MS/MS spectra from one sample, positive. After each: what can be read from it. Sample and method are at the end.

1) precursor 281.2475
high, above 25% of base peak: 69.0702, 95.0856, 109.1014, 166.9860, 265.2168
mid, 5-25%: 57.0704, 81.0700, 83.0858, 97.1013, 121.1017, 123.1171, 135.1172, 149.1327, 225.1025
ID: The ion is C18H33O2+. Observed at 6.3 min.
Peaks:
265.2168: C17H29O2+ (loss of CH4)
149.1327: C11H17+ (loss of C7H16O2)
135.1172: C10H15+ (loss of C8H18O2)
123.1171: C9H15+ (loss of C9H18O2)
121.1017: C9H13+ (loss of C9H20O2)
109.1014: C8H13+ (loss of C10H20O2)
97.1013: C7H13+ (loss of C11H20O2)
95.0856: C7H11+ (loss of C11H22O2)
83.0858: C6H11+ (loss of C12H22O2)
81.0700: C6H9+
69.0702: C5H9+
57.0704: C4H9+

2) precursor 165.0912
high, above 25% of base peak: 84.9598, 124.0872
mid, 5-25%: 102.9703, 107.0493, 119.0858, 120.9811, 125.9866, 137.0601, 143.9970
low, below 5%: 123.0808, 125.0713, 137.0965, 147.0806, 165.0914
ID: Ion C10H13O2+, likely [M+H]+ of C10H12O2; structure open. Much of the strong signal is not assigned to this ion. Observed at 6.4 min.

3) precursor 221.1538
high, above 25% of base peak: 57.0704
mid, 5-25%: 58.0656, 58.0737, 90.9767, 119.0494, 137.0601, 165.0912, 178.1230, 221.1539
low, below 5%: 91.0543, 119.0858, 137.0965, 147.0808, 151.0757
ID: [M+H]+ of C14H20O2, probably 2,6-Di-tert-butyl-1,4-benzoquinone, CC(C)(C)C1=CC(=O)C=C(C(C)(C)C)C1=O. Observed at 6.4 min.
Peaks:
221.1539: C14H21O2+ precursor
165.0912: C10H13O2+ (piece *C1=CC(=O)C=C(C(C)(C)C)C1=O)
151.0757: C9H11O2+ (loss of C5H10)
137.0965: C9H13O+ (loss of C5H8O)
137.0601: C8H9O2+ (loss of C6H12)
119.0494: C8H7O+ (loss of C6H14O)
57.0704: C4H9+ (piece *C(C)(C)C)
Chance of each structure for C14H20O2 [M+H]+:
83% 2,6-Di-tert-butyl-1,4-benzoquinone, CC(C)(C)C1=CC(=O)C=C(C(C)(C)C)C1=O
7% CC(C)(C)C1=CC(=O)C(C(C)(C)C)=CC1=O
10% not listed

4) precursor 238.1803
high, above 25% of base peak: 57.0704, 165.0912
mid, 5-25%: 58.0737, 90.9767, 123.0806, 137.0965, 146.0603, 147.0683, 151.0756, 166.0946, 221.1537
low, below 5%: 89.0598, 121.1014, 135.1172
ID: [M+NH4]+ of C14H20O2; best candidate, uncertain: 2,6-Di-tert-butyl-1,4-benzoquinone, CC(C)(C)C1=CC(=O)C=C(C(C)(C)C)C1=O. Observed at 6.4 min.
Peaks:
221.1537: C14H21O2+ (loss of NH3)
165.0912: C10H13O2+ (loss of C4H11N)
151.0756: C9H11O2+ (loss of C5H13N)
137.0965: C9H13O+ (loss of C5H11NO)
135.1172: C10H15+ (loss of C4H9NO2)
121.1014: C9H13+ (loss of C5H11NO2)
57.0704: C4H9+ (loss of C10H15NO2)
Chance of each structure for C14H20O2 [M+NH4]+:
61% 2,6-Di-tert-butyl-1,4-benzoquinone, CC(C)(C)C1=CC(=O)C=C(C(C)(C)C)C1=O
12% CC(C)(C)C1=CC(=O)C(C(C)(C)C)=CC1=O
27% not listed

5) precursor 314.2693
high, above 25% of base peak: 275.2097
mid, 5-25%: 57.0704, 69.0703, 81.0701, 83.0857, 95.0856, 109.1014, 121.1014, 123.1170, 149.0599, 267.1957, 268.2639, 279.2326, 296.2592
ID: Ion C18H36NO3+, likely [M+NH4]+ of C18H32O3; structure open. Much of the strong signal is not assigned to this ion. Observed at 6.2 min.

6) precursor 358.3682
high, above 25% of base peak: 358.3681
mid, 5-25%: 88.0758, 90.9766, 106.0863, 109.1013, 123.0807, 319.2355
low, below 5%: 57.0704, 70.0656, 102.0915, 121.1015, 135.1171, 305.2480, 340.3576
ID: Best ion formula, uncertain: C22H48NO2+. This spectrum alone may not be enough to confirm it. Observed at 6.3 min.
Peaks:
358.3681: C22H48NO2+ precursor
340.3576: C22H46NO+ (loss of H2O)
135.1171: C10H15+
121.1015: C9H13+
109.1013: C8H13+
57.0704: C4H9+

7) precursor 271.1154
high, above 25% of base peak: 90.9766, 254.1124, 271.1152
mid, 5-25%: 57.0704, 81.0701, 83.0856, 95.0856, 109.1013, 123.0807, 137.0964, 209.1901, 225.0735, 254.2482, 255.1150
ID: Mass differences fit C2H6O to 225.0735. Low-mass fragments fit 109.1013 C8H13+, 95.0856 C7H11+, 83.0856 C6H11+, 81.0701 C6H9+, 57.0704 C4H9+. Observed at 6.3 min.

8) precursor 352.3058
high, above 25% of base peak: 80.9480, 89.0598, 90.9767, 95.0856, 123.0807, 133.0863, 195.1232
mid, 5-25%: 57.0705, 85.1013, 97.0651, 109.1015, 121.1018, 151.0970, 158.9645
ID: Ion C18H42NO5+, likely [M+NH4]+ of C18H38O5; structure open. Observed at 6.3 min.
Peaks:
195.1232: C8H19O5+ (loss of C10H23N)
151.0970: C6H15O4+
121.1018: C9H13+
109.1015: C8H13+
97.0651: C6H9O+
95.0856: C7H11+
85.1013: C6H13+
57.0705: C4H9+
Chance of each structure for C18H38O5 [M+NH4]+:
31% 2-[2-[2-(2-decoxyethoxy)ethoxy]ethoxy]ethanol, CCCCCCCCCCOCCOCCOCCOCCO
18% 2-[2-[2-(2-decan-2-yloxyethoxy)ethoxy]ethoxy]ethanol, CCCCCCCCC(C)OCCOCCOCCOCCO
51% not listed

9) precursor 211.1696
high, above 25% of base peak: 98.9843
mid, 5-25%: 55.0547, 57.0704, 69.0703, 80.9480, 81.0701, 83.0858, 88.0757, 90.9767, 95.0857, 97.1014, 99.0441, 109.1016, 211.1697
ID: Best ion formula, uncertain: C13H23O2+. Much of the strong signal is not assigned to this ion. Observed at 6.3 min.

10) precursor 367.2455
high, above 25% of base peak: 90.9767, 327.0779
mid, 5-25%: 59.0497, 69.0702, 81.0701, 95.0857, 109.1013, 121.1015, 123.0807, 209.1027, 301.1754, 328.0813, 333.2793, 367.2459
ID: Low-mass fragments fit 121.1015 C9H13+, 109.1013 C8H13+, 95.0857 C7H11+, 81.0701 C6H9+, 69.0702 C5H9+, 59.0497 C3H7O+. Observed at 6.4 min.

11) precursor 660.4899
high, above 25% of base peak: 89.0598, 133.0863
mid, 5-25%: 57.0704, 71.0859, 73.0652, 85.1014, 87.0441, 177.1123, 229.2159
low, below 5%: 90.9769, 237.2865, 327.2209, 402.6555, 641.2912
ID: [M+NH4]+ of C32H66O12; a weak lead is CCCCCCCCCCOCCOCCOCCOCCOCCOCCOCCOCCOCCOCCOCCO or something close to it. Observed at 6.3 min.
Peaks:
229.2159: C14H29O2+
177.1123: C8H17O4+
133.0863: C6H13O3+
89.0598: C4H9O2+
87.0441: C4H7O2+
85.1014: C6H13+
73.0652: C4H9O+
71.0859: C5H11+
57.0704: C4H9+
Chance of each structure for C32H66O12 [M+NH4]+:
59% CCCCCCCCCCOCCOCCOCCOCCOCCOCCOCCOCCOCCOCCOCCO
41% not listed

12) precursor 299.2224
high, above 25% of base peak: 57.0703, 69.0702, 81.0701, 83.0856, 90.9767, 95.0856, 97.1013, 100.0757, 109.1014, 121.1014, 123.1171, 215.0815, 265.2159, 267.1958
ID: Mass differences fit CH4O to 267.1958. Low-mass fragments fit 123.1171 C9H15+, 121.1014 C9H13+, 109.1014 C8H13+, 97.1013 C7H13+, 95.0856 C7H11+, 83.0856 C6H11+, 81.0701 C6H9+, 69.0702 C5H9+, 57.0703 C4H9+. Observed at 6.4 min.

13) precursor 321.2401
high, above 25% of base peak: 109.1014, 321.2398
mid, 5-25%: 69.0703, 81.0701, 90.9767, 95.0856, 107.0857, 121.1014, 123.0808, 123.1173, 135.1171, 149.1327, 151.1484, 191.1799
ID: Best ion formula, uncertain: C18H34NaO3+. This spectrum alone may not be enough to confirm it. Observed at 6.3 min.
Peaks:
321.2398: C18H34NaO3+ precursor
191.1799: C14H23+ (loss of C4H11NaO3)
151.1484: C11H19+ (loss of C7H15NaO3)
149.1327: C11H17+ (loss of C7H17NaO3)
135.1171: C10H15+ (loss of C8H19NaO3)
123.1173: C9H15+ (loss of C9H19NaO3)
121.1014: C9H13+
109.1014: C8H13+
107.0857: C8H11+
95.0856: C7H11+
81.0701: C6H9+
69.0703: C5H9+

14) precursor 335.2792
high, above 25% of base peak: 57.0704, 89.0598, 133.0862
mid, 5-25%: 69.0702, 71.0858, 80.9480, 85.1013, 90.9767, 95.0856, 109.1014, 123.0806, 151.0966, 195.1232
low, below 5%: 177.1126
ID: [M+H]+ of C18H38O5; a weak lead is 2-[2-[2-(2-decoxyethoxy)ethoxy]ethoxy]ethanol, CCCCCCCCCCOCCOCCOCCOCCO or something close to it. Observed at 6.4 min.
Peaks:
195.1232: C8H19O5+ (loss of C10H20)
151.0966: C6H15O4+ (loss of C12H24O)
109.1014: C8H13+
95.0856: C7H11+
85.1013: C6H13+
71.0858: C5H11+
69.0702: C5H9+
57.0704: C4H9+
Chance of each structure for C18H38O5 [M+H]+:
66% 2-[2-[2-(2-decoxyethoxy)ethoxy]ethoxy]ethanol, CCCCCCCCCCOCCOCCOCCOCCO
34% not listed

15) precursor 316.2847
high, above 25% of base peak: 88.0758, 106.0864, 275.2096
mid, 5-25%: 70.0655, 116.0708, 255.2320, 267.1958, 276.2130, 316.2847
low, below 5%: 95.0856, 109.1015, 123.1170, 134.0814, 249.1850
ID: Ion C18H38NO3+, likely [M+H]+ of C18H37NO3; structure open. Class: Fatty Acyls. Observed at 6.4 min.
Peaks:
316.2847: C18H38NO3+ precursor
255.2320: C16H31O2+ (loss of C2H7NO)
134.0814: C5H12NO3+ (loss of C13H26)
123.1170: C9H15+ (loss of C9H23NO3)
116.0708: C5H10NO2+
106.0864: C4H12NO2+
95.0856: C7H11+
88.0758: C4H10NO+
70.0655: C4H8N+
Chance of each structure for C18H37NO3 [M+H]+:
38% N,N-bis(2-hydroxyethyl)tetradecanamide, CCCCCCCCCCCCCC(=O)N(CCO)CCO
62% not listed

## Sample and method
Mass spectrometer: Q Exactive
Run type: blank
Dataset: Nicotine Feeding Response Metabolomics
Tags: nicotine, untargetted metabolomics
